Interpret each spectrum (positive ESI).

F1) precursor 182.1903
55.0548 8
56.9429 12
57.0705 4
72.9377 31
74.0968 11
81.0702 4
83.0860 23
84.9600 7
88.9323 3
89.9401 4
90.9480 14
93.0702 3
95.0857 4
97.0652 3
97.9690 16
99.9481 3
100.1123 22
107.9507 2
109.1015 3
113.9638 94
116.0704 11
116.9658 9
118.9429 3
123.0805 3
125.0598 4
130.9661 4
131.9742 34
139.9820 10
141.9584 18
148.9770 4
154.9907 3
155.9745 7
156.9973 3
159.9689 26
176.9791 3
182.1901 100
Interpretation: Ion formula probably C12H24N+. Much of the strong signal is not assigned to this ion. Elutes at 4.7 min.

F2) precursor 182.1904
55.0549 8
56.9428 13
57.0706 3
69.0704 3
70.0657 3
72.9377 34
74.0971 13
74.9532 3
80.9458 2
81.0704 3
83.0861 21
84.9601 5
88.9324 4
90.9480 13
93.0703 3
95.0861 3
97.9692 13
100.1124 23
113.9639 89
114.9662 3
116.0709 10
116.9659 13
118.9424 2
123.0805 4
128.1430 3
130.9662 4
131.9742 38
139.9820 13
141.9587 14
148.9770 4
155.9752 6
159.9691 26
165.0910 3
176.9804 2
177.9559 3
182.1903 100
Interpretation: Ion formula probably C12H24N+. Much of the strong signal is not assigned to this ion. Elutes at 4.1 min.

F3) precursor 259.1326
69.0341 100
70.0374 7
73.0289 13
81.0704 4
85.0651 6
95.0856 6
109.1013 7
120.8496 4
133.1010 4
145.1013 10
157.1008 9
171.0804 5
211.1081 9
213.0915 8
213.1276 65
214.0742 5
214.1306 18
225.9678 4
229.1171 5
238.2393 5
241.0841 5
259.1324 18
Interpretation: Ion C16H19O3+, likely [M+H]+ of C16H18O3; structure open. Elutes at 4.4 min.
Peak formulas, by exact mass: 69.0341: C4H5O+; 73.0289: C3H5O2+; 81.0704: C6H9+; 85.0651: C5H9O+; 95.0856: C7H11+; 109.1013: C8H13+; 145.1013: C11H13+; 157.1008: C12H13+; 171.0804: C12H11O+ loss of C4H8O2; 213.0915: C14H13O2+ loss of C2H6O; 213.1276: C15H17O+ loss of CH2O2; 259.1324: C16H19O3+ precursor

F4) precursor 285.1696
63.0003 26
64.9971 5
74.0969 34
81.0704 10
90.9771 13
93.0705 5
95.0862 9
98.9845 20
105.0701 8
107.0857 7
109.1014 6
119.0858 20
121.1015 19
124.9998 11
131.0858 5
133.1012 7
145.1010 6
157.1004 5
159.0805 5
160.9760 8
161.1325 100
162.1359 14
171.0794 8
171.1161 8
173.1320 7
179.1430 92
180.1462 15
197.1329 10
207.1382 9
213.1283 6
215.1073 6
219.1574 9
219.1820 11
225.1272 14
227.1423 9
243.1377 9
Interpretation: Ion C15H25O5+, likely [M+H]+ of C15H24O5; structure open. Elutes at 5.2 min.
Peak formulas, by exact mass: 81.0704: C6H9+; 93.0705: C7H9+; 95.0862: C7H11+; 105.0701: C8H9+; 107.0857: C8H11+; 109.1014: C8H13+; 119.0858: C9H11+; 131.0858: C10H11+; 145.1010: C11H13+; 157.1004: C12H13+; 161.1325: C12H17+; 171.1161: C13H15+; 173.1320: C13H17+; 179.1430: C12H19O+; 207.1382: C13H19O2+ loss of C2H6O3; 213.1283: C15H17O+ loss of H8O4; 215.1073: C14H15O2+ loss of CH10O3

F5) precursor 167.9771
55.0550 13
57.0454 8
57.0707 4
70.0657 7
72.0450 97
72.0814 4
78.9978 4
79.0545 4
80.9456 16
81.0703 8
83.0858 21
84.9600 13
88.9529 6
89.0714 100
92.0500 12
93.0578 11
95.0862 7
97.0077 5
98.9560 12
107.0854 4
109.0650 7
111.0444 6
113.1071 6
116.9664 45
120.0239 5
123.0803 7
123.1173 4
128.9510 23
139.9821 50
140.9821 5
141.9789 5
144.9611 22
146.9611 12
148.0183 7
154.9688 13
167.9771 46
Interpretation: Neutral losses: CO to 139.9821. Formula: undetermined. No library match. Elutes at 3.9 min.

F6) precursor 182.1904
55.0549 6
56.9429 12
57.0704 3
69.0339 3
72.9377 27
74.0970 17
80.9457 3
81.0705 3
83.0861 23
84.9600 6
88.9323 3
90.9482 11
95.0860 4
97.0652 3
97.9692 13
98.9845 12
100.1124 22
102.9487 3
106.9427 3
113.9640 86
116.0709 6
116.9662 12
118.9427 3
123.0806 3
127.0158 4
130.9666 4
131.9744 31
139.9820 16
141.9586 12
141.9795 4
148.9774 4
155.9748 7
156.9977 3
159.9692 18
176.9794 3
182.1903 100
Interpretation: Ion formula probably C12H24N+. Much of the strong signal is not assigned to this ion. Elutes at 3.2 min.

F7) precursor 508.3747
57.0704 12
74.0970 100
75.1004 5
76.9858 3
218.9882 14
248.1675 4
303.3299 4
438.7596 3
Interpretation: Small ions: 74.0970 C4H12N+, 57.0704 C4H9+. Ranked ion formulas (unconfirmed): C26H55NO6P+ (score 0.10, explains 50%). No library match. Elutes at 5.2 min.

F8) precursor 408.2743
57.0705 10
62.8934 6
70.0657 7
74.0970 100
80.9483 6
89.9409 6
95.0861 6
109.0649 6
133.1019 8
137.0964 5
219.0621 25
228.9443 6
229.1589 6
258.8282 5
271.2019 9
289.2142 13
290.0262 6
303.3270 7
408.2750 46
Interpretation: Ion formula probably C23H38NO5+. This scan alone may not settle the call. Elutes at 5.1 min.
Peak formulas, by exact mass: 57.0705: C4H9+; 70.0657: C4H8N+; 74.0970: C4H12N+; 95.0861: C7H11+; 109.0649: C7H9O+; 137.0964: C9H13O+; 229.1589: C16H21O+; 408.2750: C23H38NO5+ precursor

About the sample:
Source given for the study: environmental samples
Instrument: Q Exactive HF
Preparation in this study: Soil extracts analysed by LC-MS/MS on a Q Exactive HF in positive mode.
Material: forest soil
Method: positive mode LC-MS/MS, Q Exactive HF
Setting: forest
Study: Tuebingen Forest Soil Meta-Metabolome
Repository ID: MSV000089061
